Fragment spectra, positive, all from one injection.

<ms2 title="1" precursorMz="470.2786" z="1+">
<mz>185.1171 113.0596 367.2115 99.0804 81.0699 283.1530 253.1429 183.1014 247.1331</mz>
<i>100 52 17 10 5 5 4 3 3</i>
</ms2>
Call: Small ions: 113.0596 C6H9O2+, 99.0804 C6H11O+, 81.0699 C6H9+. Tentative formulas, best first: C21H46NO6P2+ 0.23. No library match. It comes off at 368 s.

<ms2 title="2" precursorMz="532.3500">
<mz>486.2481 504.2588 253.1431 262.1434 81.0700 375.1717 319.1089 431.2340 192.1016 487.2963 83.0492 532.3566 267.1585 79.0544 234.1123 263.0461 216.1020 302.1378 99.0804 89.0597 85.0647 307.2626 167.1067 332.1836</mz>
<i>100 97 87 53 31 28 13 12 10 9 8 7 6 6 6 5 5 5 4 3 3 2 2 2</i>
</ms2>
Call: Best ion formula, uncertain: C24H54NO9S+. A better scan would help confirm this. It comes off at 370 s.

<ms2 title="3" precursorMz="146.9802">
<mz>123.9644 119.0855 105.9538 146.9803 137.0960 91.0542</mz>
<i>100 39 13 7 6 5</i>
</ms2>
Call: No formula scored well. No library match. It comes off at 373 s.

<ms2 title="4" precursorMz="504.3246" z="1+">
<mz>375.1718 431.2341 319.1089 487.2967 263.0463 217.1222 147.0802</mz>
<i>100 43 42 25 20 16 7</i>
<label>"C21H28O4P+" "C25H36O4P+ (loss of C4H11N)" "C17H20O4P+" "C29H44O4P+ (loss of NH3)" "C13H12O4P+" "" "C10H11O+"</label>
</ms2>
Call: Tentatively CC(C)(C)c1cc2c(c(C(C)(C)C)c1)OP(=O)(O)Oc1c(cc(C(C)(C)C)cc1C(C)(C)C)C2 (C29H43O4P, [M+NH4]+). It comes off at 375 s.
Possible structures for C29H43O4P [M+NH4]+ (probability): CC(C)(C)c1cc2c(c(C(C)(C)C)c1)OP(=O)(O)Oc1c(cc(C(C)(C)C)cc1C(C)(C)C)C2 (63%); something else (37%)

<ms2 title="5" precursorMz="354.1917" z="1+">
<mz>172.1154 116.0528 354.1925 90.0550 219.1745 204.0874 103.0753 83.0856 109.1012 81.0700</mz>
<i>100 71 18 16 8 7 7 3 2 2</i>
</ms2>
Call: Small ions: 103.0753 C5H11O2+, 90.0550 C3H8NO2+. No formula scored well. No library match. It comes off at 377 s.

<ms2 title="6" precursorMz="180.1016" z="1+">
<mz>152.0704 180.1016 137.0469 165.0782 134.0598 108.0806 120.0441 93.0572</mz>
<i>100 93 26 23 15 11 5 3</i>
<label>"C8H10NO2+ (loss of C2H4)" "precursor" "C7H7NO2+•" "C9H11NO2+•" "C8H8NO+ (loss of C2H6O)" "C7H10N+ (loss of C3H4O2)" "C7H6NO+ (loss of C3H8O)" ""</label>
</ms2>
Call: Tentatively ethyl 4-(methylamino)benzoate, CCOC(=O)c1ccc(NC)cc1 (C10H13NO2, [M+H]+). Likely class: Benzene and substituted derivatives. It comes off at 380 s.
Possible structures for C10H13NO2 [M+H]+ (probability): ethyl 4-(methylamino)benzoate, CCOC(=O)c1ccc(NC)cc1 (54%); something else (46%)

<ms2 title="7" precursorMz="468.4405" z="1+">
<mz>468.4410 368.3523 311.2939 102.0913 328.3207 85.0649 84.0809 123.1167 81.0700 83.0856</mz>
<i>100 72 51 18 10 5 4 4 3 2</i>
<label>"precursor" "C23H46NO2+" "C20H39O2+" "C5H12NO+" "C20H42NO2+" "C5H9O+" "C5H10N+" "C9H15+" "" ""</label>
</ms2>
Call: [M+H]+ of C29H57NO3; probably CCCCCCCCCCCCCCCCCC(=O)OCCN1C(C)(C)CC(O)CC1(C)C or a near isomer. Likely class: Fatty Acyls. It comes off at 381 s.
Possible structures for C29H57NO3 [M+H]+ (probability): CCCCCCCCCCCCCCCCCC(=O)OCCN1C(C)(C)CC(O)CC1(C)C (71%); something else (29%)

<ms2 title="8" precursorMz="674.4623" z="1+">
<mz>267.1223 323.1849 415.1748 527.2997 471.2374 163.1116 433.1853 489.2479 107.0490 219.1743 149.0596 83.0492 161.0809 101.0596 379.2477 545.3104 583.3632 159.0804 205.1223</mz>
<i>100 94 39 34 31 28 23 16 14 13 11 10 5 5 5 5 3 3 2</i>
<label>"C14H19O5+" "C18H27O5+" "" "" "" "C11H15O+" "C23H29O8+" "C27H37O8+" "C7H7O+ hydroxybenzyl" "C15H23O+ (piece *Cc1cc(C(C)(C)C)c(O)c(C(C)(C)C)c1)" "C9H9O2+" "C5H7O+" "C7H13O4+" "C5H9O2+" "C22H35O5+" "C31H45O8+" "" "" ""</label>
</ms2>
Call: [M+NH4]+ of C39H60O8, probably CC(C)(C)c1cc(CCC(=O)OCC(CO)(CO)COC(=O)CCc2cc(C(C)(C)C)c(O)c(C(C)(C)C)c2)cc(C(C)(C)C)c1O. Likely class: Benzene and substituted derivatives. It comes off at 387 s.
Possible structures for C39H60O8 [M+NH4]+ (probability): CC(C)(C)c1cc(CCC(=O)OCC(CO)(CO)COC(=O)CCc2cc(C(C)(C)C)c(O)c(C(C)(C)C)c2)cc(C(C)(C)C)c1O (77%); something else (23%)

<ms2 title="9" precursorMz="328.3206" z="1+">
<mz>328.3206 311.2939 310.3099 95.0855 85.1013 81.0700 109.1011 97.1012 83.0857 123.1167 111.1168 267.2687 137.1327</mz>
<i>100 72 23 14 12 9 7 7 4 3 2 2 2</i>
<label>"precursor" "C20H39O2+ (loss of NH3)" "C20H40NO+ (loss of H2O)" "C7H11+" "C6H13+" "C6H9+" "C8H13+" "C7H13+" "C6H11+" "C9H15+" "" "" ""</label>
</ms2>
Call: [M+H]+ of C20H41NO2; probably NAE 18:0, CCCCCCCCCCCCCCCCCC(=O)NCCO or a near isomer. Likely class: Organonitrogen compounds. It comes off at 390 s.
Possible structures for C20H41NO2 [M+H]+ (probability): NAE 18:0, CCCCCCCCCCCCCCCCCC(=O)NCCO (82%); something else (18%)

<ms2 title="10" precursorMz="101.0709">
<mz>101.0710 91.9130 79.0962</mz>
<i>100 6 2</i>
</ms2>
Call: The ion is C4H9N2O+. A better scan would help confirm this. It comes off at 393 s.

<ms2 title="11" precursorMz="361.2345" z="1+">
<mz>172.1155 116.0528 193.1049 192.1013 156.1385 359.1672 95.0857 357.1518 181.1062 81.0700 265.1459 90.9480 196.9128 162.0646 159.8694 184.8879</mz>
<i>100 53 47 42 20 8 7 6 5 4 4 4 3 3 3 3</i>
<label>"C9H18NS+" "C5H10NS+" "C12H17S+" "" "C9H18NO+" "" "C7H11+" "" "" "" "" "" "" "" "" ""</label>
</ms2>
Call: Best ion formula, uncertain: C18H37N2OS2+. It comes off at 394 s.
Possible structures for C18H36N2OS2 [M+H]+ (probability): CCCCN(CCCC)C(=S)OC(=S)N(CCCC)CCCC (in silico) (14%); something else (86%)

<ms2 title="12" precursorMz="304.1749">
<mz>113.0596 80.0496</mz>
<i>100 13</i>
<label>"C6H9O2+" "C5H6N+"</label>
</ms2>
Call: The ion is C14H26NO6+. Likely class: Carboxylic acids and derivatives. It comes off at 395 s.
Possible structures for C14H22O6 [M+NH4]+ (probability): C=C(C)C(=O)OCCOCCOCCOC(=O)C(=C)C (30%); something else (70%)

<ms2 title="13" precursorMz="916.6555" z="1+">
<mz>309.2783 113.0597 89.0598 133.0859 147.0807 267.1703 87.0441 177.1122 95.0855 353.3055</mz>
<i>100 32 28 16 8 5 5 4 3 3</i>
<label>"C20H37O2+" "C6H9O2+" "C4H9O2+" "C6H13O3+" "C10H11O+" "" "C4H7O2+" "" "" ""</label>
</ms2>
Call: [M+NH4]+ of C46H90O16; probably CCCCCCCCC=CCCCCCCCC(=O)OCCOCCOCCOCCOCCOCCOCCOCCOCCOCCOCCOCCOCCOCCO or a near isomer. It comes off at 397 s.
Possible structures for C46H90O16 [M+NH4]+ (probability): CCCCCCCCC=CCCCCCCCC(=O)OCCOCCOCCOCCOCCOCCOCCOCCOCCOCCOCCOCCOCCOCCO (73%); something else (27%)

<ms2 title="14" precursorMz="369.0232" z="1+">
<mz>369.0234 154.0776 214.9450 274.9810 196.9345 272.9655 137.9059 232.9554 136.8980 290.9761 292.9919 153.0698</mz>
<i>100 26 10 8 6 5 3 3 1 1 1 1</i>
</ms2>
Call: Likely inorganic or metal-containing ion. It comes off at 398 s.

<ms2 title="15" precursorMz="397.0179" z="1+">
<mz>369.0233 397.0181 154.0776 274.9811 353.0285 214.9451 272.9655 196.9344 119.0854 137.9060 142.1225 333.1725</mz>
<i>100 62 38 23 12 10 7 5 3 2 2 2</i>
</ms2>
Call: Losses from the precursor: CO to 369.0233, CO2 to 353.0285. Tentative formulas, best first: C19H14BrN2O3+ 0.11. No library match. It comes off at 398 s.

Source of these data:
Organism or sample type: Homo sapiens
Acquired on: Q Exactive
Clinical group: no disease reported
Method: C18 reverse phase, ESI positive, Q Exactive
Extract: methanol-water (1:1)
Material: tooth powder
Title: phase2 1000 teeth
MassIVE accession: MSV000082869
